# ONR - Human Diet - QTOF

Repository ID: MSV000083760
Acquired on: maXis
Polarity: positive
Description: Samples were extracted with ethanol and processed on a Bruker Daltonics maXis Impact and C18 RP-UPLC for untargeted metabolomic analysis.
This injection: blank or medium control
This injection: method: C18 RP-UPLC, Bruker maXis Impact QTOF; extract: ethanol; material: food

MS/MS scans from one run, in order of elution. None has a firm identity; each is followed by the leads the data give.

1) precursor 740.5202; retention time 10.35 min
+++ [above 50% of base peak] at m/z 306.2801 [C20H36NO+]	308.2961 [C20H38NO+].
++ [10-50%] at m/z 307.2844	433.2331 [C19H39NaO7P+].
+ [below 10%] at m/z 195.0009	304.2644	309.2983	313.2777	337.2799	339.2959	426.2410	434.2350	457.2362	461.1993	737.5038	738.5025.
Assignment: Tentative composition C39H76NNaO8P+. Confidence 0.59.
Ranked candidates for C39H76NO8P [M+Na]+: CCCCCCC=CCCCCCCCCCC(=O)NCCOP(=O)(O)OCC(O)COC(=O)CCCCCCCCCCCCCCC, p=30% | other, p=70%

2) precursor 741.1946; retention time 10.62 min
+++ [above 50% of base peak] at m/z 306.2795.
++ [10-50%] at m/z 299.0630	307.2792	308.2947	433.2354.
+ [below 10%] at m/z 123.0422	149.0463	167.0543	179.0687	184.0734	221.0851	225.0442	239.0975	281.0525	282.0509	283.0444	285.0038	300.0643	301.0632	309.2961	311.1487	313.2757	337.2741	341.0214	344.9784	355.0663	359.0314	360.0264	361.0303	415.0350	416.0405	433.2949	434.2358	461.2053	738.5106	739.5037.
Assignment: Reads as siloxane background ion. Confidence 0.95.

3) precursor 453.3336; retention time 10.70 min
+++ [above 50% of base peak] at m/z 187.0368 [C9H8NaO3+].
++ [10-50%] at m/z 453.3307 [C28H46NaO3+ precursor].
+ [below 10%] at m/z 123.0441	137.0555	166.1225	177.0918	179.0805	188.0396	205.0470	205.0856	209.0778	223.0948	267.1155	279.1194	283.1205	313.1609	450.2909	451.2331.
Assignment: Tentative composition C28H46NaO3+. This ion alone may not settle the call. Confidence 0.69.
